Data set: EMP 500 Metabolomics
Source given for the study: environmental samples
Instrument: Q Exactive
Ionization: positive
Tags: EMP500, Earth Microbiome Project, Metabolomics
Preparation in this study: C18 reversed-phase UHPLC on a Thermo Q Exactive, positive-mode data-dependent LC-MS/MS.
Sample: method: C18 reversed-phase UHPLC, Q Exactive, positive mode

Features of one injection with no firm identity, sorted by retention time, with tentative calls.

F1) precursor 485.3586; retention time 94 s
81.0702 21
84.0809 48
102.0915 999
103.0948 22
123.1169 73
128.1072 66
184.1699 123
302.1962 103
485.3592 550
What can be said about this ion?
[M+H]+ of C26H48N2O6, probably CC1(C)CC(OC(=O)CCC(=O)OC2CC(C)(C)N(CCO)C(C)(C)C2)CC(C)(C)N1CCO. Class: Piperidines.
Candidates for C26H48N2O6 [M+H]+, with the chance of each: CC1(C)CC(OC(=O)CCC(=O)OC2CC(C)(C)N(CCO)C(C)(C)C2)CC(C)(C)N1CCO (0.72); CCON1C(C)(C)CC(OC(=O)CCC(=O)OC2CC(C)(C)N(OCC)C(C)(C)C2)CC1(C)C (0.04); other (0.24)
Peak assignments: 84.0809 = C5H10N+ tetrahydropyridinium (piperidine type); 102.0915 = C5H12NO+; 123.1169 = C9H15+; 128.1072 = C7H14NO+; 184.1699 = C11H22NO+ (piece *C1CC(C)(C)N(CCO)C(C)(C)C1); 302.1962 = C15H28NO5+ (piece *OC(=O)CCC(=O)OC1CC(C)(C)N(CCO)C(C)(C)C1); 485.3592 = C26H49N2O6+ (precursor)

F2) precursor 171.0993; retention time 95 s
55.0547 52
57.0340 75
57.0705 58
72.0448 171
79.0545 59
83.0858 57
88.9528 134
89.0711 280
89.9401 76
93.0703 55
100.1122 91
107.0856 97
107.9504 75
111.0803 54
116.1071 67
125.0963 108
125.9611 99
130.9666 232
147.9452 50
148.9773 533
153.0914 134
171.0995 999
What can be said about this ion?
Best ion formula, uncertain: C7H16NaO3+. This ion alone may not settle the call.

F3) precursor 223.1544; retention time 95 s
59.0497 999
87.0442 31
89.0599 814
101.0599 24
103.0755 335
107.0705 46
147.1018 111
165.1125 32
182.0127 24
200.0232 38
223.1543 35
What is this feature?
[M+H]+ of C10H22O5; probably Tetraglyme, COCCOCCOCCOCCOC or a near isomer. Class: Organooxygen compounds.
Candidates for C10H22O5 [M+H]+, with the chance of each: Tetraglyme, COCCOCCOCCOCCOC (0.39); CC(O)COC(C)COCCOCCO (in silico) (0.04); other (0.57)
Peak assignments: 59.0497 = C3H7O+; 89.0599 = C4H9O2+; 103.0755 = C5H11O2+; 107.0705 = C4H11O3+; 147.1018 = C7H15O3+ (loss of C3H8O2); 223.1543 = C10H23O5+ (precursor)

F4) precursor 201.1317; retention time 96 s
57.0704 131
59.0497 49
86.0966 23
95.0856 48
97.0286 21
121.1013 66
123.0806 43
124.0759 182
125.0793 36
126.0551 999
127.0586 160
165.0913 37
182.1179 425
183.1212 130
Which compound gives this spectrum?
Ion C10H18NO3+, likely [M+H]+ of C10H17NO3; structure open. What was isolated is the M+1 isotope of that ion.

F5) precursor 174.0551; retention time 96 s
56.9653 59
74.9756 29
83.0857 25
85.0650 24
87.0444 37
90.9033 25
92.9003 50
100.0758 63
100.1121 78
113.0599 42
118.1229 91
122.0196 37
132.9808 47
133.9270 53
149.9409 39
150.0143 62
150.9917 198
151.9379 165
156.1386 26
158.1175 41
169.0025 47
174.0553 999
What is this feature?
Composition C10H8NO2+; not identified further. This scan alone may not settle the call.

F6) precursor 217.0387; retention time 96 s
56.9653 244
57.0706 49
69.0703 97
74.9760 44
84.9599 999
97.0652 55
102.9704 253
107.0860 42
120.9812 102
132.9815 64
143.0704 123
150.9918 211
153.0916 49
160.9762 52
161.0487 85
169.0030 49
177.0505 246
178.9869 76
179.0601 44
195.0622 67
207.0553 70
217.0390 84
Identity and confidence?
Probably not a sample metabolite as such: calcium adduct ion, CaC7H13O5+.

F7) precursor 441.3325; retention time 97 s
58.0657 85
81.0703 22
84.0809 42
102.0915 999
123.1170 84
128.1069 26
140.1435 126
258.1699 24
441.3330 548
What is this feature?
Ion C24H45N2O5+, likely [M+H]+ of C24H44N2O5; structure open. Class: Piperidines.
Candidates for C24H44N2O5 [M+H]+, with the chance of each: CC1(C)CC(OC(=O)CCC(=O)OC2CC(C)(C)N(CCO)C(C)(C)C2)CC(C)(C)N1 (in silico) (0.16); other (0.84)
Peak assignments: 58.0657 = C3H8N+; 84.0809 = C5H10N+; 102.0915 = C5H12NO+; 123.1170 = C9H15+; 140.1435 = C9H18N+; 441.3330 = C24H45N2O5+ (precursor)

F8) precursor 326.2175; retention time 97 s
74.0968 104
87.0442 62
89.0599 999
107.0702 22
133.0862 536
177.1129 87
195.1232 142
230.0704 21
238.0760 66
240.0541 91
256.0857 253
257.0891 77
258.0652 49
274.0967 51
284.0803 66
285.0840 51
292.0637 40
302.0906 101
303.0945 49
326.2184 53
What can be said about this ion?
Best ion formula, uncertain: C14H32NO7+.
Peak assignments: 87.0442 = C4H7O2+; 89.0599 = C4H9O2+; 133.0862 = C6H13O3+; 177.1129 = C8H17O4+; 195.1232 = C8H19O5+; 326.2184 = C14H32NO7+ (precursor)

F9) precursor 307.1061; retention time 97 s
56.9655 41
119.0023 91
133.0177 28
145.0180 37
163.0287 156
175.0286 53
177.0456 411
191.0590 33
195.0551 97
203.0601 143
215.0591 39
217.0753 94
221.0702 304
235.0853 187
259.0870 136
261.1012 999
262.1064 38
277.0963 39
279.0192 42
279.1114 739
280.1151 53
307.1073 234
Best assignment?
Reads as metal adduct ion.

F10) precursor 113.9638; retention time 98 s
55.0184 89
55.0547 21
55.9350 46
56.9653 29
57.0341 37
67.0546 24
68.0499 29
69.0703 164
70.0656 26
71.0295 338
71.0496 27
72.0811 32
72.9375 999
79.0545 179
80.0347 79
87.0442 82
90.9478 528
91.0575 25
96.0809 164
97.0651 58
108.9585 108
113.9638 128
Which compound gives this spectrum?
Probably not a sample metabolite as such: iron adduct ion, FeC2H4NO+.

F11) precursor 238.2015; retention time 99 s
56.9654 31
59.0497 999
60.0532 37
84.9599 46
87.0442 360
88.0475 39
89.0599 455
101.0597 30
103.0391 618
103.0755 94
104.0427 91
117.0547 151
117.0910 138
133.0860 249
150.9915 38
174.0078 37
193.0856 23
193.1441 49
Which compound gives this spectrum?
Best ion formula, uncertain: C11H28NO4+. This scan alone may not settle the call.
Peak assignments: 59.0497 = C3H7O+; 87.0442 = C4H7O2+; 89.0599 = C4H9O2+; 103.0391 = C4H7O3+; 103.0755 = C5H11O2+; 117.0547 = C5H9O3+; 117.0910 = C6H13O2+; 193.1441 = C9H21O4+ (loss of C2H7N)

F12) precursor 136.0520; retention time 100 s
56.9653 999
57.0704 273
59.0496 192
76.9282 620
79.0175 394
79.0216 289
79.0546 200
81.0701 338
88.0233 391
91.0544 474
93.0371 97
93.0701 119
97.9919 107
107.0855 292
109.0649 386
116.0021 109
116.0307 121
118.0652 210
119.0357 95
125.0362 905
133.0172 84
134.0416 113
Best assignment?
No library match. Formula: undetermined. Fragments with one fitting formula: 91.0544 C7H7+, 79.0546 C6H7+, 79.0175 C5H3O+, 59.0496 C3H7O+, 57.0704 C4H9+. Often a marker: 91.0544 (benzyl or tropylium); isomers are possible.

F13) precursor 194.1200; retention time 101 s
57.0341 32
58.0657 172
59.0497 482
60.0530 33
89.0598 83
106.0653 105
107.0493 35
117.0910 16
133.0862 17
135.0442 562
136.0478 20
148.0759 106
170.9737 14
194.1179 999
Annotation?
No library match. Formula: undetermined. Fragments with one fitting formula: 89.0598 C4H9O2+, 59.0497 C3H7O+, 58.0657 C3H8N+, 57.0341 C3H5O+.

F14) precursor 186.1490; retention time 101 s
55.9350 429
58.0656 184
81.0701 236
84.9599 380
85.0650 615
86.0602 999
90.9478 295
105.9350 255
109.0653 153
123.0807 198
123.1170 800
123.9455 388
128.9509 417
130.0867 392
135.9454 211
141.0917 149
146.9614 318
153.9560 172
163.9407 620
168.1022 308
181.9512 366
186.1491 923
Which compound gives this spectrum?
Composition C10H20NO2+; not identified further.

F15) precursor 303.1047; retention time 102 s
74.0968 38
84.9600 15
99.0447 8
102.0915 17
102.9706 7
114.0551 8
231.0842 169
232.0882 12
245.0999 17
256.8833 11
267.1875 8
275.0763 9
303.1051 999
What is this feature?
Best ion formula, uncertain: C11H20NaO8+. This scan alone may not settle the call.
Peak assignments: 99.0447 = C5H7O2+; 231.0842 = C8H16NaO6+ (loss of C3H4O2); 245.0999 = C9H18NaO6+ (loss of C2H2O2); 303.1051 = C11H20NaO8+ (precursor)

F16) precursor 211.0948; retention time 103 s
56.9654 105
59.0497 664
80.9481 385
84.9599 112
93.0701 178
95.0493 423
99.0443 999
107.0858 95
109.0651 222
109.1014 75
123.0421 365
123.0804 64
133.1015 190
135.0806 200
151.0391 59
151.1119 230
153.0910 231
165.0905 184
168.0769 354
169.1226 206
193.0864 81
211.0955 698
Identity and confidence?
Ion C9H16NaO4+, likely [M+Na]+ of C9H16O4; structure open.
Peak assignments: 59.0497 = C3H7O+; 93.0701 = C7H9+; 95.0493 = C6H7O+; 99.0443 = C5H7O2+; 107.0858 = C8H11+; 109.0651 = C7H9O+; 109.1014 = C8H13+; 123.0421 = C5H8NaO2+ (loss of C4H8O2); 123.0804 = C8H11O+ (loss of CH5NaO3); 135.0806 = C9H11O+ (loss of H5NaO3); 153.0910 = C9H13O2+ (loss of H3NaO2); 211.0955 = C9H16NaO4+ (precursor)

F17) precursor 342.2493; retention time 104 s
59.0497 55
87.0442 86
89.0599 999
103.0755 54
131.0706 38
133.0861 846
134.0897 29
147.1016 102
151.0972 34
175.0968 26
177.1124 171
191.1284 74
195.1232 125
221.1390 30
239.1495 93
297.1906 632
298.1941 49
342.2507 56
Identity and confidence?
Ion C15H36NO7+, likely [M+NH4]+ of C15H32O7; structure open.
Peak assignments: 59.0497 = C3H7O+; 87.0442 = C4H7O2+; 89.0599 = C4H9O2+; 103.0755 = C5H11O2+; 133.0861 = C6H13O3+; 147.1016 = C7H15O3+; 177.1124 = C8H17O4+; 195.1232 = C8H19O5+; 239.1495 = C10H23O6+; 297.1906 = C13H29O7+ (loss of C2H7N); 342.2507 = C15H36NO7+ (precursor)

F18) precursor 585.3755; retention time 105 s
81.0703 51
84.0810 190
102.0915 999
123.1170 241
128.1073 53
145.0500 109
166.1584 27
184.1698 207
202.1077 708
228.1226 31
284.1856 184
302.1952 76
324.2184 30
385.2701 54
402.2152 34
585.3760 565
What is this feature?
Ion C30H53N2O9+, likely [M+H]+ of C30H52N2O9; structure open.
Peak assignments: 81.0703 = C6H9+; 84.0810 = C5H10N+; 102.0915 = C5H12NO+; 123.1170 = C9H15+; 128.1073 = C7H14NO+; 145.0500 = C6H9O4+; 184.1698 = C11H22NO+; 202.1077 = C9H16NO4+; 284.1856 = C15H26NO4+; 302.1952 = C15H28NO5+; 385.2701 = C20H37N2O5+; 585.3760 = C30H53N2O9+ (precursor)

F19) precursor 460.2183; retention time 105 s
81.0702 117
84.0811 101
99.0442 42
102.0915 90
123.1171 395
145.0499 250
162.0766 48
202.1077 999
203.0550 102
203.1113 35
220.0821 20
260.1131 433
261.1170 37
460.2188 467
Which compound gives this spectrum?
Best ion formula, uncertain: C21H34NO10+.
Candidates for C21H33NO10 [M+H]+, with the chance of each: CC1(C)CC(OC(=O)CCC(=O)O)CC(C)(C)N1CCOC(=O)CCC(=O)OCC(=O)O (in silico) (0.11); other (0.89)
Peak assignments: 81.0702 = C6H9+; 84.0811 = C5H10N+; 99.0442 = C5H7O2+; 102.0915 = C5H12NO+; 123.1171 = C9H15+; 145.0499 = C6H9O4+; 162.0766 = C6H12NO4+; 202.1077 = C9H16NO4+; 203.0550 = C8H11O6+; 260.1131 = C11H18NO6+; 460.2188 = C21H34NO10+ (precursor)

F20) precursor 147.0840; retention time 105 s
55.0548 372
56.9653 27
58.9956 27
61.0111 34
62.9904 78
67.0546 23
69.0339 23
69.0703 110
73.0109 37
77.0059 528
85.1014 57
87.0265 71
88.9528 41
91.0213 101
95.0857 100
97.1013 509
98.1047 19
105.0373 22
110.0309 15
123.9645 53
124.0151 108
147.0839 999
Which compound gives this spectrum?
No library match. Formula candidates: C7H15OS+, score 0.66. The first would be C7H14OS as [M+H]+. Assuming C7H15OS+: fragments: 105.0373 C4H9OS+, 97.1013 C7H13+, 95.0857 C7H11+, 91.0213 C3H7OS+, 87.0265 C4H7S+, 85.1014 C6H13+, 77.0059 C2H5OS+, 73.0109 C3H5S+, 69.0703 C5H9+, 69.0339 C4H5O+, 67.0546 C5H7+, 62.9904 CH3OS+, 61.0111 C2H5S+, 58.9956 C2H3S+, 55.0548 C4H7+. Precursor loses C4H8 to 91.0213.

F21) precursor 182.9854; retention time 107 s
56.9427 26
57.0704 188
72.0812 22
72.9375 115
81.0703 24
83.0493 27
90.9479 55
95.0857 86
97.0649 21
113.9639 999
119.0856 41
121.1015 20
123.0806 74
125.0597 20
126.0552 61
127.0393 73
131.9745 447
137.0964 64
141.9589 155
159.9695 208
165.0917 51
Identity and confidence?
Reads as inorganic or metal-containing ion.

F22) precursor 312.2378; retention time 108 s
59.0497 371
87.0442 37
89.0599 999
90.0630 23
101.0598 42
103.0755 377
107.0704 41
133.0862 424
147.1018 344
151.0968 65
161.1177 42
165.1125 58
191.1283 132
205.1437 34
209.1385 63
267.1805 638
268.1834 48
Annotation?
Best ion formula, uncertain: C14H34NO6+. The call may need more than this one scan.
Peak assignments: 59.0497 = C3H7O+; 89.0599 = C4H9O2+; 101.0598 = C5H9O2+; 103.0755 = C5H11O2+; 107.0704 = C4H11O3+; 133.0862 = C6H13O3+; 147.1018 = C7H15O3+; 151.0968 = C6H15O4+; 161.1177 = C8H17O3+; 165.1125 = C7H17O4+; 209.1385 = C9H21O5+; 267.1805 = C12H27O6+ (loss of C2H7N)
